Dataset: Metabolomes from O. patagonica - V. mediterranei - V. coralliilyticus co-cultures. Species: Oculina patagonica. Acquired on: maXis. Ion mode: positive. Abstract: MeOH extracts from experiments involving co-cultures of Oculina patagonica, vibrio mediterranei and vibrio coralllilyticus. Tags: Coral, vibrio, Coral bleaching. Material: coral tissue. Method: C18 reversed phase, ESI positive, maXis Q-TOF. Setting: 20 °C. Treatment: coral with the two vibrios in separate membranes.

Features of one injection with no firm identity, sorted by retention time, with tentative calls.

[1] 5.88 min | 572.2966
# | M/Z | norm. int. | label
1 | 98.988 | 3064 | 
2 | 105.072 | 2703 | 
3 | 131.086 | 3835 | C10H11+
4 | 135.117 | 3774 | C10H15+
5 | 147.117 | 2280 | C11H15+
6 | 173.020 | 8672 | C3H10O6P+
7 | 184.073 | 3401 | C5H15NO4P+
8 | 217.196 | 2231 | C16H25+
9 | 387.290 | 10000 | C25H39O3+
10 | 388.293 | 2739 | 
Call: Tentative composition C28H47NO9P+.

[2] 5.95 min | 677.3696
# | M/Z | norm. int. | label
1 | 104.109 | 570 | 
2 | 149.092 | 677 | C5H13N2O3+
3 | 149.130 | 479 | 
4 | 191.032 | 506 | 
5 | 237.131 | 479 | 
6 | 361.725 | 576 | 
7 | 404.986 | 586 | 
8 | 515.303 | 495 | 
9 | 562.360 | 436 | 
10 | 677.369 | 10000 | precursor
Call: Tentative composition C41H49N4O5+.

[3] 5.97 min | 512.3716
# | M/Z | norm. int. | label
1 | 103.083 | 1854 | 
2 | 104.108 | 7817 | C5H14NO+
3 | 169.136 | 1993 | 
4 | 182.028 | 1941 | 
5 | 184.074 | 10000 | C5H15NO4P+
6 | 185.073 | 1803 | 
7 | 251.048 | 1716 | 
8 | 340.169 | 2148 | 
9 | 353.229 | 1647 | 
10 | 512.373 | 1941 | precursor
Call: Tentative composition C25H55NO7P+. Class: Glycerophospholipids.
Structure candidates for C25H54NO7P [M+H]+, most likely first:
- 1-O-(2-methoxyhexadecyl)-glycerol-3-phosphocholine, CCCCCCCCCCCCCCC(COCC(O)COP(=O)([O-])OCC[N+](C)(C)C)OC (38%)
- CCCCCCCCCCCCCCCC(C)(O)OCC(O)COP(=O)([O-])OCC[N+](C)(C)C (11%)
- CCCCCCCCCCCCCCC(O)COCC(COP(=O)([O-])OCC[N+](C)(C)C)OC (5%)
- other (46%)
